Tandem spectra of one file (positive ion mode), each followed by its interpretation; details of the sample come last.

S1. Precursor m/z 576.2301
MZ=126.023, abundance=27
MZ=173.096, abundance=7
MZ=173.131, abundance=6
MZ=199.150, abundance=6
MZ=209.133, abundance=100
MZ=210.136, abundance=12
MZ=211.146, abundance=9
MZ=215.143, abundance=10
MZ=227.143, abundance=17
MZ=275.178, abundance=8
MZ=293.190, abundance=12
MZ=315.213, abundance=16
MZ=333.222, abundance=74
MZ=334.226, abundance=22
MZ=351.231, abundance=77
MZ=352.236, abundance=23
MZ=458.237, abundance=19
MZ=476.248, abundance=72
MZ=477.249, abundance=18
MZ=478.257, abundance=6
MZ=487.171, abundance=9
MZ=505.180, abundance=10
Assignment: Tentative composition C26H42NO9S2+. tR 216 s.
Fragment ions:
- 126.023 = C2H8NO3S+
- 173.096 = C12H13O+
- 209.133 = C16H17+
- 215.143 = C15H19O+
- 293.190 = C21H25O+
- 315.213 = C24H27+
- 333.222 = C24H29O+
- 476.248 = C26H38NO5S+ (loss of H4O4S)
- 477.249 = C26H37O8+ (loss of H5NOS2)
- 505.180 = C22H35NO8S2+•

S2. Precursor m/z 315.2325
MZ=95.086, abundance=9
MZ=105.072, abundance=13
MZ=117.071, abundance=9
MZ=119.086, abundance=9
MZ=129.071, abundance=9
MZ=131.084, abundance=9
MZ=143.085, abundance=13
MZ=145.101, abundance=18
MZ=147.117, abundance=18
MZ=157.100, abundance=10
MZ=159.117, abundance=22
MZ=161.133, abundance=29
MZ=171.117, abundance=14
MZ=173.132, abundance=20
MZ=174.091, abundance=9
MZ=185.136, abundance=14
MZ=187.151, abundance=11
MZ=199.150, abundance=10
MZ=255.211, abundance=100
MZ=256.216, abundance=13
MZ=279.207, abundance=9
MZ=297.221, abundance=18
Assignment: The ion is C21H31O2+. tR 217 s.

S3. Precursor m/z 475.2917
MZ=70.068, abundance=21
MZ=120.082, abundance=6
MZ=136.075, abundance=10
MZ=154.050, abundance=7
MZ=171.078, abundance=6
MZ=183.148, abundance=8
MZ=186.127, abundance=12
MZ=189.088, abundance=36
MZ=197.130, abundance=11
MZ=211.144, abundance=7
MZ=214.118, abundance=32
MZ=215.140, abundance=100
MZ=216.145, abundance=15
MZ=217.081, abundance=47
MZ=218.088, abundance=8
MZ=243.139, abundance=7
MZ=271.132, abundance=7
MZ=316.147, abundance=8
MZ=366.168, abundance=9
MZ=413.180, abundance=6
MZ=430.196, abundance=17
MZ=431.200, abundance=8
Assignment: Likely formula C25H38N4O5 ([M+H]+, ion C25H39N4O5+). A better scan would help confirm this. tR 222 s.
Structure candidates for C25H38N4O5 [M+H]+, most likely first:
- CCC(C)C(NC(=O)C1CCCN1C(=O)C(Cc1ccccc1)NC(=O)C(N)C(C)C)C(=O)O (in silico) (0.06)
- CCC(C)C(NC(=O)C1CCCN1C(=O)C(NC(=O)C(N)Cc1ccccc1)C(C)C)C(=O)O (in silico) (0.06)
- not listed (0.88)
Fragment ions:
- 120.082 = C8H10N+
- 136.075 = C8H10NO+
- 154.050 = C7H8NO3+
- 171.078 = C7H11N2O3+
- 189.088 = C7H13N2O4+
- 197.130 = C10H17N2O2+
- 215.140 = C10H19N2O3+
- 243.139 = C16H19O2+

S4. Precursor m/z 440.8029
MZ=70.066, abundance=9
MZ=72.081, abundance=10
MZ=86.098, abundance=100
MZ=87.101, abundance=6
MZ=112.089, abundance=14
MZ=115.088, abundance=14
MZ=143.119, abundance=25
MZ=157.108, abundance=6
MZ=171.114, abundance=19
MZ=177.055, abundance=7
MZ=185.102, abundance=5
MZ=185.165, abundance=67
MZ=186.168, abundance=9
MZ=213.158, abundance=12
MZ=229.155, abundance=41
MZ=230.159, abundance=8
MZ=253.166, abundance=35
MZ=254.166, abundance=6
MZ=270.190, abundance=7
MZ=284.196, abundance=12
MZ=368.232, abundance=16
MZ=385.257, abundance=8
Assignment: By mass alone: 171.114 C8H15N2O2+, 72.081 C4H10N+, 70.066 C4H8N+. Formula: undetermined. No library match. tR 227 s.

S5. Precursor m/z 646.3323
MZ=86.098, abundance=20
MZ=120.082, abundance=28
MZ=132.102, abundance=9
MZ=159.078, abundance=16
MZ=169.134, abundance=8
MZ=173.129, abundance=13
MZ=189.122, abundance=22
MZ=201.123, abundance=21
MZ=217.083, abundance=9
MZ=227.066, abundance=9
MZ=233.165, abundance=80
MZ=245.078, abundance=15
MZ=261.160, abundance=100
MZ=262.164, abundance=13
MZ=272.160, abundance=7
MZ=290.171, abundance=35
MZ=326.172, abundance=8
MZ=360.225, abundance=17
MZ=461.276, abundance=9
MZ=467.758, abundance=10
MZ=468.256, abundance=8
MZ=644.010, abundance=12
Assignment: By mass alone: 173.129 C8H17N2O2+, 169.134 C9H17N2O+, 120.082 C8H10N+. Possible markers: 120.082 (phenylalanine immonium). Formula: undetermined. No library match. tR 228 s.

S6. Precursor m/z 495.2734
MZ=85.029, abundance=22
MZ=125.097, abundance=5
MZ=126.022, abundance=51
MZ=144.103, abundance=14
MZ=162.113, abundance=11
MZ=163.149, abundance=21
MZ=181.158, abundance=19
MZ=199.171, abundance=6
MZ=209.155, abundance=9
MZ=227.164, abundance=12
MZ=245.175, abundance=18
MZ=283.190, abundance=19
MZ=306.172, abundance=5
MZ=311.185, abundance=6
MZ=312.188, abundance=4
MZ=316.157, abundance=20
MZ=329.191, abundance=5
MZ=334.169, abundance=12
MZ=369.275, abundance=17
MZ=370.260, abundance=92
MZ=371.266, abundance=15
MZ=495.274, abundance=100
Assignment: Likely formula C22H42N2O8S ([M+H]+, ion C22H43N2O8S+). tR 228 s.
Structure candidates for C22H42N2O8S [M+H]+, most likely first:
- C[N+](C)(C)CC(CC(=O)[O-])OC(=O)CCCCCCCCCCCC(=O)NCCS(=O)(=O)O (in silico) (0.21)
- not listed (0.79)
Fragment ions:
- 85.029 = C4H5O2+
- 125.097 = C8H13O+
- 126.022 = C2H8NO3S+
- 144.103 = C7H14NO2+
- 162.113 = C7H16NO3+
- 163.149 = C12H19+
- 181.158 = C12H21O+
- 199.171 = C12H23O2+
- 209.155 = C13H21O2+
- 245.175 = C13H25O4+
- 329.191 = C16H29N2O3S+ (loss of C6H14O5)
- 334.169 = C15H28NO5S+ (loss of C7H15NO3)
- 369.275 = C20H37N2O4+ (loss of C2H6O4S)
- 370.260 = C20H36NO5+ (loss of C2H7NO3S)
- 495.274 = precursor

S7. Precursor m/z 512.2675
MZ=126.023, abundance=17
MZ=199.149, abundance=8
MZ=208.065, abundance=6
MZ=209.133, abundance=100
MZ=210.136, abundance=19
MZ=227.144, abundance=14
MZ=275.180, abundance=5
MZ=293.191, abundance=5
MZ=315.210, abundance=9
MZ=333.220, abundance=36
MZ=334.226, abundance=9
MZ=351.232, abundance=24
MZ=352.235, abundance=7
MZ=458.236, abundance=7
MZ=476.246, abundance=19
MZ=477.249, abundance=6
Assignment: Likely formula C26H41NO7S ([M+H]+, ion C26H42NO7S+). Class: Steroids and steroid derivatives. tR 232 s.
Structure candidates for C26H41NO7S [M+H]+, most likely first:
- CC(CCC(=O)NCCS(=O)(=O)O)C1CCC2C3C(O)CC4=CC(=O)CCC4(C)C3CC(O)C12C (in silico) (0.11)
- not listed (0.89)
Fragment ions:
- 126.023 = C2H8NO3S+
- 199.149 = C15H19+
- 208.065 = C7H14NO4S+
- 209.133 = C16H17+
- 227.144 = C16H19O+
- 275.180 = C21H23+
- 351.232 = C24H31O2+ (loss of C2H11NO5S)
- 458.236 = C26H36NO4S+ (loss of 3 H2O)

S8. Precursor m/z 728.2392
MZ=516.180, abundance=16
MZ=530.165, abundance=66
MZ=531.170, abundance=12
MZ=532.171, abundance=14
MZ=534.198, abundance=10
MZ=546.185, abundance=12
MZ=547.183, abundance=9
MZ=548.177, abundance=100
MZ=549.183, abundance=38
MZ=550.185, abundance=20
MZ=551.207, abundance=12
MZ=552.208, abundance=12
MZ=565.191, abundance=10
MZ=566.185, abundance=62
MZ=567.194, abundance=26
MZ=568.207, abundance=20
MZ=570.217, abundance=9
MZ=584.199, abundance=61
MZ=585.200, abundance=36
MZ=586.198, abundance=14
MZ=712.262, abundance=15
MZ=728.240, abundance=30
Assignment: Mass differences fit C6H8O6 to 552.208, C6H12O6 to 548.177. Formula: undetermined. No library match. tR 233 s.

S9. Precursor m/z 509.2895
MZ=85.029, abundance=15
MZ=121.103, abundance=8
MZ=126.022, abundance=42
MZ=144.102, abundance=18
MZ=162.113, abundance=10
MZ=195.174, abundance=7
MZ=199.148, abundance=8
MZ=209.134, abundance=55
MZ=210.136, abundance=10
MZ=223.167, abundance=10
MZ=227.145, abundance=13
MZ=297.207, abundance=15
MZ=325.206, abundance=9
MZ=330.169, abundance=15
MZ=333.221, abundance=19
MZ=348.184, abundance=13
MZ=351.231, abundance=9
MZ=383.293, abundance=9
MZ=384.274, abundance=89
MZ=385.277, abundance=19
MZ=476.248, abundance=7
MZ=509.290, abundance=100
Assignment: Likely formula C23H44N2O8S ([M+H]+, ion C23H45N2O8S+). Class: Fatty Acyls. tR 242 s.
Structure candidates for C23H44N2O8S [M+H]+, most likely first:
- C[N+](C)(C)CC(CC(=O)[O-])OC(=O)CCCCCCCCCCCCC(=O)NCCS(=O)(=O)O (in silico) (0.23)
- not listed (0.77)
Fragment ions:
- 85.029 = C4H5O2+
- 126.022 = C2H8NO3S+
- 144.102 = C7H14NO2+
- 162.113 = C7H16NO3+
- 195.174 = C13H23O+
- 199.148 = C15H19+
- 223.167 = C9H23N2O4+
- 297.207 = C17H29O4+
- 325.206 = C15H33O5S+ (loss of C8H12N2O3)
- 330.169 = C16H26O7+•
- 333.221 = C16H33N2O3S+ (loss of C7H12O5)
- 383.293 = C21H39N2O4+ (loss of C2H6O4S)
- 384.274 = C21H38NO5+ (loss of C2H7NO3S)
- 509.290 = precursor

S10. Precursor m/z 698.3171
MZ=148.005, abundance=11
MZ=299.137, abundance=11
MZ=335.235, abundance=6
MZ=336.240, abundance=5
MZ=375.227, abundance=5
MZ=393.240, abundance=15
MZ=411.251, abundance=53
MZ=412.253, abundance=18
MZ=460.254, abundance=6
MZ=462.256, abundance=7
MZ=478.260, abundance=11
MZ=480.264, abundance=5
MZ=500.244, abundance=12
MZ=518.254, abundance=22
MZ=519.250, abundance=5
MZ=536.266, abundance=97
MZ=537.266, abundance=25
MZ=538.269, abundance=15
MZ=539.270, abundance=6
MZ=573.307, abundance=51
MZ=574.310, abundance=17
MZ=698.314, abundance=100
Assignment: Mass differences fit C6H10O5 to 536.266, C6H12O6 to 518.254. Formula: undetermined. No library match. tR 248 s.

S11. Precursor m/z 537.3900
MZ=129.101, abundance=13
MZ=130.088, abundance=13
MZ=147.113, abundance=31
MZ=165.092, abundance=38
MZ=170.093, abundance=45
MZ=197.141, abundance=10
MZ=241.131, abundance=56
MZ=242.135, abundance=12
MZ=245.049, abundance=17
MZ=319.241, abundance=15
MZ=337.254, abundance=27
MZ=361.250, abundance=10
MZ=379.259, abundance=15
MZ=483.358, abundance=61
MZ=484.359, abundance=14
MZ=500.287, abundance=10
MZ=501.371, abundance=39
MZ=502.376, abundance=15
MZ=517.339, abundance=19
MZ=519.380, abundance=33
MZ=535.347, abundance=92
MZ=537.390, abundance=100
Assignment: The ion is C30H53N2O6+. tR 257 s.

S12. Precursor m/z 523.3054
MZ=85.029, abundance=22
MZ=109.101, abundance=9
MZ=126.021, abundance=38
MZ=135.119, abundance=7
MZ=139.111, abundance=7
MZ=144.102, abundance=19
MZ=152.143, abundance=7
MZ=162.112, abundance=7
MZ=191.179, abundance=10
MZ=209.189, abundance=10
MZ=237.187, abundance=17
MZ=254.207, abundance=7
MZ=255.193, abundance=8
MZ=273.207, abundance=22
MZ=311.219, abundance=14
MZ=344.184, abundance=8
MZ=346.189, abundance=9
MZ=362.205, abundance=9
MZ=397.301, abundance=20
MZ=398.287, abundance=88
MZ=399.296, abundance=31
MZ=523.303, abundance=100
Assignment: By mass alone: 152.143 C10H18N+, 109.101 C8H13+, 85.029 C4H5O2+. Formula: undetermined. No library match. tR 257 s.

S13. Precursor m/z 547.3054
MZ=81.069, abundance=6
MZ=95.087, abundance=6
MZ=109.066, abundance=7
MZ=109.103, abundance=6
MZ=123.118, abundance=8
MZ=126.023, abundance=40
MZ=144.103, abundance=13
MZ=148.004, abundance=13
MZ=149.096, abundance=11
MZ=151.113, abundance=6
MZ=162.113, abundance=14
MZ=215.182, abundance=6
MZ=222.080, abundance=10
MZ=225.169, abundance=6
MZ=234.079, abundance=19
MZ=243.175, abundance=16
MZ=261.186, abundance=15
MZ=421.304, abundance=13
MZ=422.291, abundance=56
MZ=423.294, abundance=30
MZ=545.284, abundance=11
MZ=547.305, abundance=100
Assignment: By mass alone: 144.103 C7H14NO2+, 109.066 C7H9O+. Formula: undetermined. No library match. tR 260 s.

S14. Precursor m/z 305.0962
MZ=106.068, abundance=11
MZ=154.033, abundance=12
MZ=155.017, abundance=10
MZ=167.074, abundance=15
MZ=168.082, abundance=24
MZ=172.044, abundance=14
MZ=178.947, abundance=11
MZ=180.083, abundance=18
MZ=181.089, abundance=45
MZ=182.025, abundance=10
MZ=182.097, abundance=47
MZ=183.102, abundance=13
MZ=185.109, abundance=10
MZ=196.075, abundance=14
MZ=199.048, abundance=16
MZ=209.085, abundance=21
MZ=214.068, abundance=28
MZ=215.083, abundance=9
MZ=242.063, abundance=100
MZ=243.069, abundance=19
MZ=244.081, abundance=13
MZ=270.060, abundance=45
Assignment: Mass differences fit H2O + NH3 to 270.060. By mass alone: 168.082 C12H10N+. Formula: undetermined. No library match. tR 261 s.

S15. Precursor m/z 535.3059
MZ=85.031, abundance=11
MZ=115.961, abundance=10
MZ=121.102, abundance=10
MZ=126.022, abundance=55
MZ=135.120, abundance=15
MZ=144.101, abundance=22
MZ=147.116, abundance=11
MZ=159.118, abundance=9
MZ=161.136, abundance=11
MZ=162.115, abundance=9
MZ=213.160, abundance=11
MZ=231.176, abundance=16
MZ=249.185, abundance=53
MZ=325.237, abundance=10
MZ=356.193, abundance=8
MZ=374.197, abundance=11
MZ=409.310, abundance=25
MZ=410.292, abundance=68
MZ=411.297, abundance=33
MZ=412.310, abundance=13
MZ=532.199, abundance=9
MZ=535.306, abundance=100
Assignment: Tentative composition C25H47N2O8S+. tR 265 s.
Structure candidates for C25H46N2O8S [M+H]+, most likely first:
- C[N+](C)(C)CC(CC(=O)[O-])OC(=O)CCCCCCCC=CCCCCCC(=O)NCCS(=O)(=O)O (in silico) (0.22)
- not listed (0.78)
Fragment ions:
- 121.102 = C9H13+
- 126.022 = C2H8NO3S+
- 147.116 = C11H15+
- 159.118 = C12H15+
- 161.136 = C9H21S+
- 213.160 = C11H21N2O2+
- 231.176 = C16H23O+
- 249.185 = C16H25O2+
- 410.292 = C23H40NO5+ (loss of C2H7NO3S)
- 535.306 = precursor

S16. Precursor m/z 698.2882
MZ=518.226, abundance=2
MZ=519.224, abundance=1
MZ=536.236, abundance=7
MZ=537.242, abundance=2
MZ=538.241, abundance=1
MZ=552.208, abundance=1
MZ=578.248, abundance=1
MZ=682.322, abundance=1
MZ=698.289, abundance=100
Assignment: Mass differences fit C6H10O5 to 536.236, C6H12O6 to 518.226. Ranked ion formulas (unconfirmed): C29H48NO18+ (91% of fragment height). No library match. tR 270 s.

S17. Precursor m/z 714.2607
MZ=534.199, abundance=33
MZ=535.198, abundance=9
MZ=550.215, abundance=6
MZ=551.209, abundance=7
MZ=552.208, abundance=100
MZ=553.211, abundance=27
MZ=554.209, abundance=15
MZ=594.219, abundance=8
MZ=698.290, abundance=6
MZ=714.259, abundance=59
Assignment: Mass differences fit C6H10O5 to 552.208, C6H12O6 to 534.199. Formula: undetermined. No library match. tR 271 s.

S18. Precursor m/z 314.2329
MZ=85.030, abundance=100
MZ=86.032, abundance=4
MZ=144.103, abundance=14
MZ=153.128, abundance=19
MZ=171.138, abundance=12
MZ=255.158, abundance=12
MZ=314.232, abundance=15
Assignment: The ion is C17H32NO4+. A better scan would help confirm this. tR 273 s.
Fragment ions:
- 85.030 = C4H5O2+
- 144.103 = C7H14NO2+ (loss of C10H18O2)
- 153.128 = C10H17O+ (loss of C7H15NO3)
- 171.138 = C10H19O2+ (loss of C7H13NO2)
- 314.232 = precursor

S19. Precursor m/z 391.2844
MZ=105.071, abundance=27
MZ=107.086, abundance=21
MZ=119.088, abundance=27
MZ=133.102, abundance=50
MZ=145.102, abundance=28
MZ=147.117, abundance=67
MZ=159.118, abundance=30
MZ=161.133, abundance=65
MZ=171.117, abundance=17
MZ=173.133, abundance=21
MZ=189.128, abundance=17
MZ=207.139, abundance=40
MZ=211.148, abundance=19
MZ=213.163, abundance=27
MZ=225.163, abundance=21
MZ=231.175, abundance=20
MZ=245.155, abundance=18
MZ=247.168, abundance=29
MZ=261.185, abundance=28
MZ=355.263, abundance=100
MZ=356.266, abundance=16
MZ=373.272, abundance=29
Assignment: Likely formula C24H38O4 ([M+H]+, ion C24H39O4+). tR 280 s.
Structure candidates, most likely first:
- CC(CCC(=O)O)C1CCC2C3CC(=O)C4CC(O)CCC4(C)C3CCC12C as [M+H]+ (0.16)
- 3beta,7beta-Dihydroxychol-5-en-24-oic Acid, CC(CCC(=O)O)C1CCC2C3C(O)C=C4CC(O)CCC4(C)C3CCC12C as [M+H]+ (0.06)
- Muricholic acid, CC(CCC(=O)O)C1CCC2C3C(O)C(O)C4CC(O)CCC4(C)C3CCC12C as [M+H-H2O]+ (0.04)
- 12alpha-hydroxy-3-oxo-5beta-cholan-24-oate, CC(CCC(=O)O)C1CCC2C3CCC4CC(=O)CCC4(C)C3CC(O)C12C as [M+H]+ (0.04)
- not listed (0.70)
Fragment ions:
- 105.071 = C8H9+
- 107.086 = C8H11+
- 133.102 = C10H13+
- 145.102 = C11H13+
- 147.117 = C11H15+
- 159.118 = C12H15+
- 161.133 = C12H17+
- 171.117 = C13H15+
- 173.133 = C13H17+
- 189.128 = C13H17O+
- 207.139 = C13H19O2+ (loss of C11H20O2)
- 231.175 = C16H23O+ (loss of C8H16O3)
- 245.155 = C16H21O2+ (loss of C8H18O2)

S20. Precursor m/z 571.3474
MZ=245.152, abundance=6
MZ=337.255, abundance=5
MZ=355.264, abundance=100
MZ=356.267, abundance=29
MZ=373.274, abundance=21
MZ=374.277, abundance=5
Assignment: The ion is C30H51O10+. Much of the strong signal is not assigned to this ion. tR 286 s.

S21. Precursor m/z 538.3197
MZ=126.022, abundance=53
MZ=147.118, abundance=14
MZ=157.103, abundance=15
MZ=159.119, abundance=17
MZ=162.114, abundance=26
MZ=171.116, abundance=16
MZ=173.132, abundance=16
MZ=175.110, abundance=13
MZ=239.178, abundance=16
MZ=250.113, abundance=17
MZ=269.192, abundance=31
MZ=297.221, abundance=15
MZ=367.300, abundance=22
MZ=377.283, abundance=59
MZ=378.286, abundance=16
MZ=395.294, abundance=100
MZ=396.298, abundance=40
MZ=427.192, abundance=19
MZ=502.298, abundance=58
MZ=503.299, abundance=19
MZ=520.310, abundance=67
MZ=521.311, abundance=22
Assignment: The ion is C29H48NO6S+. tR 287 s.

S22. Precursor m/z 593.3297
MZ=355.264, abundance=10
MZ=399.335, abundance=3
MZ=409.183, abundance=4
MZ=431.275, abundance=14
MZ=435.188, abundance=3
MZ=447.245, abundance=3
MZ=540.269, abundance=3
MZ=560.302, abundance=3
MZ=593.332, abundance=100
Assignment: The ion is C30H50NaO10+. This ion alone may not settle the call. tR 287 s.

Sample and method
Source: Acinonyx jubatus
MS platform: maXis
Study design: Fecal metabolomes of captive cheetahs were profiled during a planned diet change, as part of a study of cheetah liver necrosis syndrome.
Preparation in this study: Fecal samples dried, extracted with cold 50% methanol, homogenized and centrifuged. UHPLC with a Kinetex C18 column, water/acetonitrile with 0.1% formic acid gradient, Bruker maXis Q-TOF, positive mode data-dependent MS/MS.
Material: feces
Treatment: diet transition phase 3
Method: C18 UHPLC, maXis Q-TOF, positive mode
Extract: 50% methanol
Study: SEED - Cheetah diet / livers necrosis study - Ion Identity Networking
Keywords: cheetah, liver, diet, food, fecal
Accession: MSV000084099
